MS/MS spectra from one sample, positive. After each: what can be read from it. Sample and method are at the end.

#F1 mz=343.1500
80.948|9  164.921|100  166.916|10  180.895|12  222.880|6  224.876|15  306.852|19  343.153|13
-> Ion formula probably C15H23N2O7+. This ion alone may not settle the call. Much of the strong signal is not assigned to this ion. Retention time: 36 s.

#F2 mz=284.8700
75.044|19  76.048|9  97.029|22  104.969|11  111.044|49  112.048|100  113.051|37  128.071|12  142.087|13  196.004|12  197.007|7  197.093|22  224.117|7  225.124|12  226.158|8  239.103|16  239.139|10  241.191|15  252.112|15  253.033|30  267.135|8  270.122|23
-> By mass alone: 75.044 C3H7O2+. Formula: undetermined. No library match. Retention time: 38 s.

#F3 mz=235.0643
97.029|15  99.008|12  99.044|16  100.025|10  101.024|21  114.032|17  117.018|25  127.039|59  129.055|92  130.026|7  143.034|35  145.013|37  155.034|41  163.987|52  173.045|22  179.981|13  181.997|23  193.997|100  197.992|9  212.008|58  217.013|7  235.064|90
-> By mass alone: 173.045 C7H9O5+, 145.013 C5H5O5+, 143.034 C6H7O4+, 129.055 C6H9O3+, 127.039 C6H7O3+, 117.018 C4H5O4+, 101.024 C4H5O3+, 99.044 C5H7O2+, 99.008 C4H3O3+, 97.029 C5H5O2+. Formula: undetermined. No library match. Retention time: 40 s.

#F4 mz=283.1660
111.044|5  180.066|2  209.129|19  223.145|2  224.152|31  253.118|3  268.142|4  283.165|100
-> Ion formula probably C14H23N2O4+. Retention time: 40 s.
Assigned peaks: 283.165 C14H23N2O4+ (precursor); 268.142 C13H20N2O4+•; 253.118 C12H17N2O4+; 224.152 C12H20N2O2+•; 223.145 C12H19N2O2+; 209.129 C11H17N2O2+; 180.066 C9H10NO3+; 111.044 C6H7O2+

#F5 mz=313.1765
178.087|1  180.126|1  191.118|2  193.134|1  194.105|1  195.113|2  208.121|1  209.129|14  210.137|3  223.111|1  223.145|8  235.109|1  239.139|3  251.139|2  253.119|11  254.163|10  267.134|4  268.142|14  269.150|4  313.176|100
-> Ion formula probably C15H25N2O5+. Retention time: 41 s.
Assigned peaks: 313.176 C15H25N2O5+ (precursor); 269.150 C13H21N2O4+; 268.142 C13H20N2O4+•; 267.134 C13H19N2O4+; 254.163 C13H22N2O3+•; 253.119 C12H17N2O4+; 251.139 C13H19N2O3+; 239.139 C12H19N2O3+; 235.109 C12H15N2O3+; 223.145 C12H19N2O2+; 210.137 C11H18N2O2+•; 209.129 C11H17N2O2+; 195.113 C10H15N2O2+; 193.134 C11H17N2O+; 191.118 C11H15N2O+; 178.087 C10H12NO2+

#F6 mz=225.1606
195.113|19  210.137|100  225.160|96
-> Ion formula probably C12H21N2O2+. Retention time: 41 s.
Assigned peaks: 225.160 C12H21N2O2+ (precursor); 210.137 C11H18N2O2+•; 195.113 C10H15N2O2+

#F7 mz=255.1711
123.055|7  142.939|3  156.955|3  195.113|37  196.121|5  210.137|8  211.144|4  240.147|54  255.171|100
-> Ion formula probably C13H23N2O3+. Retention time: 41 s.
Assigned peaks: 255.171 C13H23N2O3+ (precursor); 240.147 C12H20N2O3+•; 211.144 C11H19N2O2+; 210.137 C11H18N2O2+•; 195.113 C10H15N2O2+; 123.055 C6H7N2O+

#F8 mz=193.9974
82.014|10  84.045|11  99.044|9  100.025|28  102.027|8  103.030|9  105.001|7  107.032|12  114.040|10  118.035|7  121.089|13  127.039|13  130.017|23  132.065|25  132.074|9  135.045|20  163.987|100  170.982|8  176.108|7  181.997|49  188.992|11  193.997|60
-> Neutral losses: CH2O to 163.987. By mass alone: 127.039 C6H7O3+. Formula: undetermined. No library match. Retention time: 43 s.

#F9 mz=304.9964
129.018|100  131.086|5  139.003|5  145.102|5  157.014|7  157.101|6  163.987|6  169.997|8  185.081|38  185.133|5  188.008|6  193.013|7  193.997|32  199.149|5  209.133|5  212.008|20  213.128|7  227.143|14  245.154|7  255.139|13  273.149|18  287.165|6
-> By mass alone: 157.014 C6H5O5+, 129.018 C5H5O4+. Formula: undetermined. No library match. Retention time: 44 s.

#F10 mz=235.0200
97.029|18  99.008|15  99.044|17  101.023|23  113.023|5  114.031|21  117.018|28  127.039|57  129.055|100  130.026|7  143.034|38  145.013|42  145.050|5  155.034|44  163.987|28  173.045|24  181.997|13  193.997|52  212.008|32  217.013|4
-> By mass alone: 155.034 C7H7O4+, 145.013 C5H5O5+, 143.034 C6H7O4+, 127.039 C6H7O3+, 117.018 C4H5O4+, 113.023 C5H5O3+, 101.023 C4H5O3+, 99.044 C5H7O2+, 99.008 C4H3O3+, 97.029 C5H5O2+. Formula: undetermined. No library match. Retention time: 44 s.

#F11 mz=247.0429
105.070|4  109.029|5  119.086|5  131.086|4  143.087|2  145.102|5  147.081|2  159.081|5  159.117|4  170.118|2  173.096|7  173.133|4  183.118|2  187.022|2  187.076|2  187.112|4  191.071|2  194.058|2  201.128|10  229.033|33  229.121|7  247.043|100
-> Ion formula probably C7H12NaO8+. This ion alone may not settle the call. Retention time: 48 s.

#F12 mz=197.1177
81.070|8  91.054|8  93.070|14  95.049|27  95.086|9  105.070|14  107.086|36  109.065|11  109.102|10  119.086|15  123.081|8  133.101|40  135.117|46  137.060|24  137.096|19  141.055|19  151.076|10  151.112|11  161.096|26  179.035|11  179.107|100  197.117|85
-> [M+H]+ of C11H16O3; probably Loliolide, CC1(C)CC(O)CC2(C)OC(=O)C=C12 or a near isomer. Likely class: Benzofurans. Retention time: 49 s.
Assigned peaks: 197.117 C11H17O3+ (precursor); 179.107 C11H15O2+; 161.096 C11H13O+; 151.112 C10H15O+; 151.076 C9H11O2+; 141.055 C7H9O3+; 137.096 C9H13O+; 137.060 C8H9O2+; 135.117 C10H15+; 133.101 C10H13+; 123.081 C8H11O+; 119.086 C9H11+; 109.102 C8H13+; 109.065 C7H9O+; 107.086 C8H11+; 105.070 C8H9+; 95.086 C7H11+; 95.049 C6H7O+; 93.070 C7H9+; 91.054 C7H7+; 81.070 C6H9+
Possible structures for C11H16O3 [M+H]+ (probability): Loliolide, CC1(C)CC(O)CC2(C)OC(=O)C=C12 0.41; something else 0.59

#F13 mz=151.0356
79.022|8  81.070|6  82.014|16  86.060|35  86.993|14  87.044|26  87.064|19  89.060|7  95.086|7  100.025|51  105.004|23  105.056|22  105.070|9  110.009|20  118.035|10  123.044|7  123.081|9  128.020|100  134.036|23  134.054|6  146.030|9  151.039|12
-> Likely magnesium adduct ion: MgC5H7N2O2+. A better scan would help confirm this. Retention time: 50 s.

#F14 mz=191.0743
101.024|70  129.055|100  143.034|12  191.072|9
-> By mass alone: 129.055 C6H9O3+, 101.024 C4H5O3+. Formula candidates: C8H15O3S+ (72% of fragment height). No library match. Retention time: 51 s.

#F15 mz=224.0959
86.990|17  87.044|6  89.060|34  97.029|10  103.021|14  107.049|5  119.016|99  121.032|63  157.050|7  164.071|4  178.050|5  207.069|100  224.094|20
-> Neutral losses: NH3 to 207.069. Formula candidates: C8H18NO4S+ (85% of fragment height). Under C8H18NO4S+: main product ions: 207.069 C8H15O4S+, 121.032 C4H9O2S+, 119.016 C4H7O2S+, 107.049 C7H7O+, 103.021 C4H7OS+, 97.029 C5H5O2+, 89.060 C4H9O2+, 87.044 C4H7O2+, 86.990 C3H3OS+. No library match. Retention time: 52 s.

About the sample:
Source given for the study: environmental samples
Mass spectrometer: Q Exactive
Study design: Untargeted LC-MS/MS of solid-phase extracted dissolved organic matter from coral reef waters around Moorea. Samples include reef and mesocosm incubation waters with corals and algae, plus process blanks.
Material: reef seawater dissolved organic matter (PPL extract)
Setting: coral reef, Moorea
Extract: solid-phase extraction (PPL)
Project: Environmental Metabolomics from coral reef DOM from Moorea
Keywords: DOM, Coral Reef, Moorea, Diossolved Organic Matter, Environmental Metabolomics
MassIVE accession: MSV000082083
